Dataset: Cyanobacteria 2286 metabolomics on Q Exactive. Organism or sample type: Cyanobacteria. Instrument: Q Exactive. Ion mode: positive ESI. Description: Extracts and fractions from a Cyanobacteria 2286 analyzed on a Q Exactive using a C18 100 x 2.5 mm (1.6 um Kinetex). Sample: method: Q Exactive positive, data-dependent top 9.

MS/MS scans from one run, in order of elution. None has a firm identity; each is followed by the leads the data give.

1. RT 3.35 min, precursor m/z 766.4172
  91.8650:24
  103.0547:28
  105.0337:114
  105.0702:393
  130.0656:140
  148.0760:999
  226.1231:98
Fragments with one fitting formula: 130.0656 C9H8N+, 105.0702 C8H9+.

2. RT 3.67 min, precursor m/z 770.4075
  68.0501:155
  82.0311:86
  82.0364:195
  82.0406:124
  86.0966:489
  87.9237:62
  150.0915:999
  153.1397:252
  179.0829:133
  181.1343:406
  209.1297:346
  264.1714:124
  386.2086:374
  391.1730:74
Fragments with one fitting formula: 153.1397 C9H17N2+, 86.0966 C5H12N+, 68.0501 C4H6N+. Possible markers: 86.0966 (leucine or isoleucine immonium).

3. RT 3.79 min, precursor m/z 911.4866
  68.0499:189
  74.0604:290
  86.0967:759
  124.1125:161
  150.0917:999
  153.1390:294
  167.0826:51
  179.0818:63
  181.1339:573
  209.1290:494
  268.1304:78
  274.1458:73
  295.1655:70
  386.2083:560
Fragments with one fitting formula: 153.1390 C9H17N2+, 124.1125 C8H14N+, 86.0967 C5H12N+, 74.0604 C3H8NO+, 68.0499 C4H6N+. Possible markers: 86.0967 (leucine or isoleucine immonium).

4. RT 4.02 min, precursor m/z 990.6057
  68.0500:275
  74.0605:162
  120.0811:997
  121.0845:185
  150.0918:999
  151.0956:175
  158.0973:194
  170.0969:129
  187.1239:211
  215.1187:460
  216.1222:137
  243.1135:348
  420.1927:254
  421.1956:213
Fragments with one fitting formula: 170.0969 C12H12N+, 158.0973 C11H12N+, 120.0811 C8H10N+, 74.0605 C3H8NO+, 68.0500 C4H6N+. Possible markers: 120.0811 (phenylalanine immonium).

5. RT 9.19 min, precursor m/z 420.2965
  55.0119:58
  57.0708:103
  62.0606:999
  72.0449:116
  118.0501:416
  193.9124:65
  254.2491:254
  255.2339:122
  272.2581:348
Formula candidates: C21H42NO7+ 0.84. If C21H42NO7+: main product ions: 272.2581 C16H34NO2+, 255.2339 C16H31O2+, 254.2491 C16H32NO+, 57.0708 C4H9+.

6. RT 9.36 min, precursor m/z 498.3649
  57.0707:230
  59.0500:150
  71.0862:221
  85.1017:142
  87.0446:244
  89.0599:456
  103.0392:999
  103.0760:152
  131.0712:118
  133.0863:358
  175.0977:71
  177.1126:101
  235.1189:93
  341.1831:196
Tentatively CCCCCCCCCCOCCOCCOCCOCCOCCOCCOCC(=O)O or a related isomer (C24H48O9, [M+NH4]+).
Peak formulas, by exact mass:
- 57.0707 C4H9+
- 59.0500 C3H7O+
- 71.0862 C5H11+
- 85.1017 C6H13+
- 87.0446 C4H7O2+
- 89.0599 C4H9O2+
- 103.0392 C4H7O3+
- 103.0760 C5H11O2+
- 131.0712 C6H11O3+
- 133.0863 C6H13O3+
- 175.0977 C8H15O4+
- 177.1126 C8H17O4+
- 235.1189 C10H19O6+
- 341.1831 C14H29O9+
Possible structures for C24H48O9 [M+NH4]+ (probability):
- CCCCCCCCCCOCCOCCOCCOCCOCCOCCOCC(=O)O (0.58)
- not listed (0.42)

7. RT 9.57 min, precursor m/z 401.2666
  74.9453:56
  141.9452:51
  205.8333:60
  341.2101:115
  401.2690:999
Tentative composition C23H38NaO4+.

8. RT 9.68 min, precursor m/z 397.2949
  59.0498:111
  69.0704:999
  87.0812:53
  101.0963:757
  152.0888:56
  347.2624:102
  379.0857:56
C23H41O5+; most likely C23H40O5 as [M+H]+. No structure assigned.
Peak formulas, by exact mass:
- 59.0498 C3H7O+
- 69.0704 C5H9+
- 87.0812 C5H11O+
- 101.0963 C6H13O+
